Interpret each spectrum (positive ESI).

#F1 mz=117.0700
# MINOR (4 to 15%)
54.991,94.975
# MAJOR (15 to 50%)
72.044,91.054 [C7H7+ (loss of C2H2)],115.054
# DOMINANT (over 50%)
72.081,89.039 [C7H5+ (loss of C2H4)],90.046 [C7H6+•],117.070 [precursor]
Annotation: The ion is C9H9+. RT = 1.8 min

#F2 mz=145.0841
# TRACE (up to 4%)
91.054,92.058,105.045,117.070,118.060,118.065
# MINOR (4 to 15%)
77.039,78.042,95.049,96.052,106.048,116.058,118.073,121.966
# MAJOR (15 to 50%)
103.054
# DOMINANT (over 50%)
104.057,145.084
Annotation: The ion is C10H10N+. The selected precursor is its M+1 isotope peak. RT = 1.9 min

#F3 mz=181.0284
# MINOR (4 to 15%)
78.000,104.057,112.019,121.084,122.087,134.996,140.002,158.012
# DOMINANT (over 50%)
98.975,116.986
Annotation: Probably not a sample metabolite as such: calcium adduct ion, CaC6H9N2O2+. RT = 1.9 min

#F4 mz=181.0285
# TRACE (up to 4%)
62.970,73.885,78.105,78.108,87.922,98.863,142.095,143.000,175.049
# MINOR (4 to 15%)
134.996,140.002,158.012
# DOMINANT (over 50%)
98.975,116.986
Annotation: Probably not a sample metabolite as such: calcium adduct ion, CaC6H9N2O2+. RT = 2.3 min

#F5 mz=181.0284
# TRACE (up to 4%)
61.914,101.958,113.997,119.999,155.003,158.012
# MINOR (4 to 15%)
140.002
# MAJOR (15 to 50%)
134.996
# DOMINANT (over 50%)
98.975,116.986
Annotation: Probably not a sample metabolite as such: calcium adduct ion, CaC6H9N2O2+. RT = 4.0 min

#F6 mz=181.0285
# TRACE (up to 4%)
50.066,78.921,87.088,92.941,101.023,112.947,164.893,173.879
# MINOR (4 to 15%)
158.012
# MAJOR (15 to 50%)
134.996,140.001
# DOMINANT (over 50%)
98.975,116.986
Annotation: Probably not a sample metabolite as such: calcium adduct ion, CaC6H9N2O2+. RT = 2.8 min

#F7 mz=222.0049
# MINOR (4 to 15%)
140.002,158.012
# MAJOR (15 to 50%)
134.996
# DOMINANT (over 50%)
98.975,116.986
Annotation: Probably not a sample metabolite as such: calcium adduct ion, CaC6H9NO4Na+. RT = 4.2 min

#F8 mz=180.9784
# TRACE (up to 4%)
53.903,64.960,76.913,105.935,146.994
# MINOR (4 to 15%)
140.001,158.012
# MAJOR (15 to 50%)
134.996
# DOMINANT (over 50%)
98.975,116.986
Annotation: Reads as inorganic or metal-containing ion. RT = 3.7 min

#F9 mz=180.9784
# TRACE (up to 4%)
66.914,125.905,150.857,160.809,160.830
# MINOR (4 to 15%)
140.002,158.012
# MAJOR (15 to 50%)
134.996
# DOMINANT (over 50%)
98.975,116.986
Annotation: Reads as inorganic or metal-containing ion. RT = 3.1 min

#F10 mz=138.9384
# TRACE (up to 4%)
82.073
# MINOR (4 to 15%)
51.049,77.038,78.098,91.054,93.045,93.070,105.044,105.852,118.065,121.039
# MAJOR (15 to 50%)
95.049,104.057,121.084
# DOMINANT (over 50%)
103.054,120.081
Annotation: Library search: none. No confident formula. RT = 2.3 min

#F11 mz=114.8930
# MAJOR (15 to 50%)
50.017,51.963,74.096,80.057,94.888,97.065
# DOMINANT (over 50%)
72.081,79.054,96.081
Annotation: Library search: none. No confident formula. RT = 2.2 min

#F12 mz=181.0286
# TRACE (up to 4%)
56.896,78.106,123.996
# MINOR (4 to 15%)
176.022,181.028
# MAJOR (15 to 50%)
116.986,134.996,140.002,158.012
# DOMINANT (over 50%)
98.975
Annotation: Probably not a sample metabolite as such: calcium adduct ion, CaC6H9N2O2+. RT = 3.6 min

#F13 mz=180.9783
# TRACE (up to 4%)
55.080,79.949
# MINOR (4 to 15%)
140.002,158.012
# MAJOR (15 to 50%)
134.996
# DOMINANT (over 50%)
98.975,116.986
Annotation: Reads as inorganic or metal-containing ion. RT = 2.6 min

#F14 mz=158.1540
# TRACE (up to 4%)
55.070,96.923
# MINOR (4 to 15%)
62.046,81.070 [C6H9+ (loss of C3H11NO)],85.065 [C5H9O+ (loss of C4H11N)],102.091 [C5H12NO+ (loss of C4H8)],123.117 [C9H15+ (loss of H2O + NH3)]
# DOMINANT (over 50%)
158.154 [precursor]
Annotation: Likely formula C9H19NO ([M+H]+, ion C9H20NO+). RT = 2.3 min.
Possible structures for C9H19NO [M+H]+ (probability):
- 0.46 2,2,6,6-Tetramethyl-4-piperidinol, CC1(C)CC(O)CC(C)(C)N1
- 0.10 3-amino-3,5,5-trimethylcyclohexan-1-ol, CC1(C)CC(O)CC(C)(N)C1
- 0.44 something else

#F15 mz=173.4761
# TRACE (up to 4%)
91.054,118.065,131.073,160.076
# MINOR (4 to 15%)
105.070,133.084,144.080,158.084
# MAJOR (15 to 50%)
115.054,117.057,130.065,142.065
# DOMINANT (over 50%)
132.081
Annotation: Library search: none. No confident formula. RT = 1.8 min

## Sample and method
Instrument: Thermo Fusion
Run type: standard
Method: positive ion mode
Material: metabolite standards
Dataset: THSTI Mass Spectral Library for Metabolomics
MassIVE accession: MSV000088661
